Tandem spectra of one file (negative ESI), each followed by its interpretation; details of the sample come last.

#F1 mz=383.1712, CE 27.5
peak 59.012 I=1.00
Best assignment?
Likely formula C19H28O8 ([M-H]-, ion C19H27O8-).

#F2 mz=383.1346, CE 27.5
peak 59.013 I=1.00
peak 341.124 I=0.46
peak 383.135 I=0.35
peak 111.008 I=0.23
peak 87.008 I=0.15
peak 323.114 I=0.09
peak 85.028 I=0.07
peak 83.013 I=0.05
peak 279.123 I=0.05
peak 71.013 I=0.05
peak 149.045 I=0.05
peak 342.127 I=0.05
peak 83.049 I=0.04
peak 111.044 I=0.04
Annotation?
Likely formula C18H24O9 ([M-H]-, ion C18H23O9-).

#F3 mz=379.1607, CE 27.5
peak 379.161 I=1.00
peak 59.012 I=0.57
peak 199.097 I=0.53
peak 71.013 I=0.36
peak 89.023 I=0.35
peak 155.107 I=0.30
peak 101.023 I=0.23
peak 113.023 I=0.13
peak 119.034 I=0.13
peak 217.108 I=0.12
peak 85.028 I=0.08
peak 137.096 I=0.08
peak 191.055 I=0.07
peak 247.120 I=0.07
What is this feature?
Best ion formula, uncertain: C16H27O10-. This spectrum alone may not be enough to confirm it.

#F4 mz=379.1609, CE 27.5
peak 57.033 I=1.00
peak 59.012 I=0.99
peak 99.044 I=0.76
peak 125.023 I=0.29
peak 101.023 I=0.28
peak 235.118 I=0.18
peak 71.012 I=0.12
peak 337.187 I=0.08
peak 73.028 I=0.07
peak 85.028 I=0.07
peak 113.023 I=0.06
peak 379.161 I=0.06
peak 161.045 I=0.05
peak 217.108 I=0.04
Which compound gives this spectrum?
Best ion formula, uncertain: C16H27O10-. This spectrum alone may not be enough to confirm it.

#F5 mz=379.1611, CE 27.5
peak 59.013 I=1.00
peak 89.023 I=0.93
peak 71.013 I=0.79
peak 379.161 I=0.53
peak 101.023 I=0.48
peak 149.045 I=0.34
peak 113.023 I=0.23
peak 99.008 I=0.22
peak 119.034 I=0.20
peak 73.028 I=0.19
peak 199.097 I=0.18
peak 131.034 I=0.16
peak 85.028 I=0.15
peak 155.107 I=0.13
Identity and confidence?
Best ion formula, uncertain: C16H27O10-. This spectrum alone may not be enough to confirm it.

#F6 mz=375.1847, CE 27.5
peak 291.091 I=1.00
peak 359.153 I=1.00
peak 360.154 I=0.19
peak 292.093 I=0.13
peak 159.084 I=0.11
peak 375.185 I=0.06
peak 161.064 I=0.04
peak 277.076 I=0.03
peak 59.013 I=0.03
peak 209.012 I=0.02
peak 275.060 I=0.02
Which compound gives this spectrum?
Candidate ion formulas, none certain: C18H31O6S- (score 0.21, explains 52%).

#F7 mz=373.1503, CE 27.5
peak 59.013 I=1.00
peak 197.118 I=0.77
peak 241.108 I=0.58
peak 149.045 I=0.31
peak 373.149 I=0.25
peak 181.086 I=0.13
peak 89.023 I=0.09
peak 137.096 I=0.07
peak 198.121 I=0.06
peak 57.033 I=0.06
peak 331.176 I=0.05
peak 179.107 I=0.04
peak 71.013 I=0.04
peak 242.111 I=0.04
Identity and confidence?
Best ion formula, uncertain: C17H25O9-. This spectrum alone may not be enough to confirm it.

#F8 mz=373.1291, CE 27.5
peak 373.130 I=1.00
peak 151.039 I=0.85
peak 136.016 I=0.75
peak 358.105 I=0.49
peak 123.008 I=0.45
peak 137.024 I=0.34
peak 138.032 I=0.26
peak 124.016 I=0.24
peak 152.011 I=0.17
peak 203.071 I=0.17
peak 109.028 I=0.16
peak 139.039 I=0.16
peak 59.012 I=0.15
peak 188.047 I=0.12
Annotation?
Composition C20H21O7-; not identified further.

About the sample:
Organism listed for the study: Liriodendron chinense
Acquired on: Q Exactive
Data set: Reference metabolome of Liriodendron chinense, several tissues, redundant spectra removed
